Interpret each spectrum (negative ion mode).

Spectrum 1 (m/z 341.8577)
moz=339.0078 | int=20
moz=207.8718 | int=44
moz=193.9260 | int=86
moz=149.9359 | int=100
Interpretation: Likely inorganic or metal-containing ion. This scan alone may not settle the call. Confidence 0.78. RT = 25.1 min Energy setting: 21.5.

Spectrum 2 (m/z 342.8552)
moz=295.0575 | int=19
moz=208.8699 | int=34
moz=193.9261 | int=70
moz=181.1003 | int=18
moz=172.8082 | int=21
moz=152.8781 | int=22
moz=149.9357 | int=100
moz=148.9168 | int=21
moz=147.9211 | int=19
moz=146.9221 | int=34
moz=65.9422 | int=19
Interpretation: Likely inorganic or metal-containing ion. Confidence 0.80. RT = 25.1 min Energy setting: 21.5.

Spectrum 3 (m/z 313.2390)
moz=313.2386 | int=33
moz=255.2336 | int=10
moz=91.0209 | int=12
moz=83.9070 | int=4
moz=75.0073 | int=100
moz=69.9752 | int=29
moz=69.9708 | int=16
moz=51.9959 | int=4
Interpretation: Likely formula C18H34O4 ([M-H]-, ion C18H33O4-). RT = 25.2 min Energy setting: 21.5.

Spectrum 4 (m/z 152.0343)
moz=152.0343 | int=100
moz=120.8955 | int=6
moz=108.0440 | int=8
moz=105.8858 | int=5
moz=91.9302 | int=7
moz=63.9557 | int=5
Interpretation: Likely inorganic or metal-containing ion. This scan alone may not settle the call. Confidence 0.78. RT = 25.1 min Energy setting: 21.5.

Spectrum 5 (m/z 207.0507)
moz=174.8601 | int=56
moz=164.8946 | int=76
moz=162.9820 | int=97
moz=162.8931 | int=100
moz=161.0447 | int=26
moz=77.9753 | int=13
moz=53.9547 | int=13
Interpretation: Likely inorganic or metal-containing ion. Confidence 0.80. The spectrum may be mixed. RT = 25.2 min Energy setting: 21.5.

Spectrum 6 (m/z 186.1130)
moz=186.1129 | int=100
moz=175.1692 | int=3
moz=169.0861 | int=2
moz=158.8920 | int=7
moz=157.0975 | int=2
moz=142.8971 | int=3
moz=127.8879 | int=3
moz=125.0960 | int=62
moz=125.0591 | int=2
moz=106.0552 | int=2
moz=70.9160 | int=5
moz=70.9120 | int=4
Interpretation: Composition C9H16NO3-; not identified further. This scan alone may not settle the call. RT = 25.2 min Energy setting: 21.5.

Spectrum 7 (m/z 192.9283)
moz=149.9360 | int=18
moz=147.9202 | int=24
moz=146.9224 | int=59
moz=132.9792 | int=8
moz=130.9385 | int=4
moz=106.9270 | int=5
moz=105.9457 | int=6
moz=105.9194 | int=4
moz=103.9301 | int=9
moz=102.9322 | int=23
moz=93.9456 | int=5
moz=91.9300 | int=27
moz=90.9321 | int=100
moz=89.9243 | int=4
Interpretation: Likely inorganic or metal-containing ion. Confidence 0.80. RT = 25.2 min Energy setting: 21.5.

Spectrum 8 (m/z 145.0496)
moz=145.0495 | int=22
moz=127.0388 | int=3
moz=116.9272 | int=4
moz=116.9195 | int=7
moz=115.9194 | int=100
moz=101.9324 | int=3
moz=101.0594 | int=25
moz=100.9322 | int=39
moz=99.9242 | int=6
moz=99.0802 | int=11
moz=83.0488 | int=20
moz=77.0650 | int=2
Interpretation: Likely inorganic or metal-containing ion. Confidence 0.80. The spectrum may be mixed. RT = 25.2 min Energy setting: 21.5.

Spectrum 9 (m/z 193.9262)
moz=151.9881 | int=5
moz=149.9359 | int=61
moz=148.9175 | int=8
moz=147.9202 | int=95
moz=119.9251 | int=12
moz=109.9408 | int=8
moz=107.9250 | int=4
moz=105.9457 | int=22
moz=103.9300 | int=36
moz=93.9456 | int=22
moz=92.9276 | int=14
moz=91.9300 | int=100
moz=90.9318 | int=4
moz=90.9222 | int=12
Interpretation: Likely inorganic or metal-containing ion. Confidence 0.80. RT = 25.2 min Energy setting: 21.5.

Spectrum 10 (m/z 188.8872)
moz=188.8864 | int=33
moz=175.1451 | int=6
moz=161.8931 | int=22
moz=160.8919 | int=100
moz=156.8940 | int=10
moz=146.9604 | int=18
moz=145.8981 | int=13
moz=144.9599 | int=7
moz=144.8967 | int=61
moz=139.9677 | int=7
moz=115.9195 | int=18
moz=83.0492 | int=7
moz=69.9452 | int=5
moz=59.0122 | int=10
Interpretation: Likely inorganic or metal-containing ion. Confidence 0.80. RT = 25.1 min Energy setting: 21.5.

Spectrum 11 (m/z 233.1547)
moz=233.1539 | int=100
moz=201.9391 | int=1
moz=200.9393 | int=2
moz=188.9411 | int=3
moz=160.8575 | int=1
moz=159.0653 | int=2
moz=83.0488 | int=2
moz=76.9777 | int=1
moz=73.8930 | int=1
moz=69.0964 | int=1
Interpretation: Likely inorganic or metal-containing ion. This scan alone may not settle the call. Confidence 0.78. RT = 25.1 min Energy setting: 21.5.

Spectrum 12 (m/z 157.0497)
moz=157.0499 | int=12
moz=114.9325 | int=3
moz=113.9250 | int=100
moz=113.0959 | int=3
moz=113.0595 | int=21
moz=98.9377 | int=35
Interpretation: Likely inorganic or metal-containing ion. Confidence 0.80. The spectrum may be mixed. RT = 25.2 min Energy setting: 21.5.

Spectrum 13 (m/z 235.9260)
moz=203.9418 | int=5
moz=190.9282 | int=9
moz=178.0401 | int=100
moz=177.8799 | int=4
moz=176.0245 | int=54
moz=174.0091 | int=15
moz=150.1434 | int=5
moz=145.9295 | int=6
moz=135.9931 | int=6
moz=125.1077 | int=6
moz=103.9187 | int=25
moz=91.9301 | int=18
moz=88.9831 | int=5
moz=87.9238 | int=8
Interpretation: Likely inorganic or metal-containing ion. Confidence 0.80. RT = 25.2 min Energy setting: 21.5.

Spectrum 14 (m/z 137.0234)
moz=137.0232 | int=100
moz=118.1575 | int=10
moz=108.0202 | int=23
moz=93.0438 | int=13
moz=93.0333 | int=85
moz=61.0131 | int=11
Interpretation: Likely inorganic or metal-containing ion. This scan alone may not settle the call. Confidence 0.78. RT = 25.1 min Energy setting: 21.5.

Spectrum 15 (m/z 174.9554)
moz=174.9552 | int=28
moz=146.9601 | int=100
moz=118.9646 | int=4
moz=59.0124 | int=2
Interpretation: Likely calcium adduct ion: CaC3H3O6-. Confidence 0.89. RT = 25.2 min Energy setting: 21.5.

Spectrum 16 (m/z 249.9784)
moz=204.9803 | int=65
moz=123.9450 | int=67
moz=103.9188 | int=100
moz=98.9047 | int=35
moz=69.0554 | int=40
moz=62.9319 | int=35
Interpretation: Likely inorganic or metal-containing ion. This scan alone may not settle the call. Confidence 0.78. The spectrum may be mixed. RT = 25.1 min Energy setting: 21.5.

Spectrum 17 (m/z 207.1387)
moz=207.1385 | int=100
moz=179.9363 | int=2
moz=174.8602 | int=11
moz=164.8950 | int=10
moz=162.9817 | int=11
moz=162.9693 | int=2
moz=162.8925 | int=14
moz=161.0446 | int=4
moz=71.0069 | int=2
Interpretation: Likely inorganic or metal-containing ion. Confidence 0.80. The spectrum may be mixed. RT = 25.2 min Energy setting: 21.5.

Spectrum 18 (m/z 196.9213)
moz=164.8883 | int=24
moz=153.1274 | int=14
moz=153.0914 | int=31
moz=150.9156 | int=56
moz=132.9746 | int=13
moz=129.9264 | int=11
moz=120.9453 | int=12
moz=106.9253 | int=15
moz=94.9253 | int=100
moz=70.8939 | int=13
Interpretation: Likely inorganic or metal-containing ion. Confidence 0.80. RT = 25.2 min Energy setting: 21.5.

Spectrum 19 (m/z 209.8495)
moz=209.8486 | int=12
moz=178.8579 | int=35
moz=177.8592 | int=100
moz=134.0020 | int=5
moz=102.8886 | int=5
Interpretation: Likely inorganic or metal-containing ion. Confidence 0.65. RT = 25.1 min Energy setting: 21.5.

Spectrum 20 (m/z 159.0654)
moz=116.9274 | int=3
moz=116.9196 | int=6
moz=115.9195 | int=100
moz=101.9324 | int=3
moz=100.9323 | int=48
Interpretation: Likely inorganic or metal-containing ion. Confidence 0.80. The spectrum may be mixed. RT = 25.1 min Energy setting: 21.5.

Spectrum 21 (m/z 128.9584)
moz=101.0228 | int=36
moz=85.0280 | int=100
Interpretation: Likely inorganic or metal-containing ion. This scan alone may not settle the call. Confidence 0.78. The spectrum may be mixed. RT = 25.1 min Energy setting: 21.5.

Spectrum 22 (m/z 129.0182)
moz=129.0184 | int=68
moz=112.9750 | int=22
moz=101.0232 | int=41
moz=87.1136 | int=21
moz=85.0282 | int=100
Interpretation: Likely inorganic or metal-containing ion. This scan alone may not settle the call. Confidence 0.78. The spectrum may be mixed. RT = 25.2 min Energy setting: 21.5.

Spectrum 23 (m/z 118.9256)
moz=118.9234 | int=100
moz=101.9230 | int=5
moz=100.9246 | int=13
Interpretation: Likely inorganic or metal-containing ion. This scan alone may not settle the call. Confidence 0.78. The spectrum may be mixed. RT = 25.2 min Energy setting: 21.5.

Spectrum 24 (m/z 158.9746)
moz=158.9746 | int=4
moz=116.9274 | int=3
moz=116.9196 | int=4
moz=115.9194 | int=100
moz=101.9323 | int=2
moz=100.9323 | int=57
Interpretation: Likely inorganic or metal-containing ion. Confidence 0.80. RT = 25.1 min Energy setting: 21.5.

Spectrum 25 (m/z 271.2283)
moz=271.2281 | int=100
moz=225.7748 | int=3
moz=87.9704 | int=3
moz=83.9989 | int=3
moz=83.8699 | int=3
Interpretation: Ion formula probably C16H31O3-. This scan alone may not settle the call. RT = 25.2 min Energy setting: 21.5.

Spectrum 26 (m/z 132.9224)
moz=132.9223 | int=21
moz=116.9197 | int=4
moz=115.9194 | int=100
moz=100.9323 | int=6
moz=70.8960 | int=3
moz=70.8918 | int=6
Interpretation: Likely inorganic or metal-containing ion. This scan alone may not settle the call. Confidence 0.78. RT = 25.2 min Energy setting: 21.5.

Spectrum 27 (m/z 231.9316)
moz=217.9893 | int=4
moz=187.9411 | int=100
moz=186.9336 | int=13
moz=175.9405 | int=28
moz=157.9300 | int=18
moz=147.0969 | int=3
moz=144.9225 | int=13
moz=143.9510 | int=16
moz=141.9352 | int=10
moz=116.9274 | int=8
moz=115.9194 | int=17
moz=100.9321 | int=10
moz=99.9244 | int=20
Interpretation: Likely inorganic or metal-containing ion. Confidence 0.80. RT = 25.2 min Energy setting: 21.5.

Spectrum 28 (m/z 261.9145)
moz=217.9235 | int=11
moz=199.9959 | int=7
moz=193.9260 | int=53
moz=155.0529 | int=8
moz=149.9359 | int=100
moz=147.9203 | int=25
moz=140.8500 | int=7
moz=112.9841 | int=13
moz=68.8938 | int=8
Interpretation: Likely inorganic or metal-containing ion. Confidence 0.80. RT = 25.2 min Energy setting: 21.5.

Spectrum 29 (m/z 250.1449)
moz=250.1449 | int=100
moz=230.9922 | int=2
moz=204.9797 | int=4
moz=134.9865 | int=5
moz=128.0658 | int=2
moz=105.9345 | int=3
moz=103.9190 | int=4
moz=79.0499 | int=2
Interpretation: Likely inorganic or metal-containing ion. This scan alone may not settle the call. Confidence 0.78. RT = 25.2 min Energy setting: 21.5.

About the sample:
Organism: Solanum lycopersicum
MS platform: Thermo Q Exactive Plus Orbitrap
Preparation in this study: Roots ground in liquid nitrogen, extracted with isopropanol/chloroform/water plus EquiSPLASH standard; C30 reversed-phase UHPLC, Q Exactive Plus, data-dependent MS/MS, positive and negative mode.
Treatment: control (no waterlogging)
Method: C30 reversed phase, negative mode
Material: roots
Extract: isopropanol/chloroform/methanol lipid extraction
Strain: Moneymaker
Data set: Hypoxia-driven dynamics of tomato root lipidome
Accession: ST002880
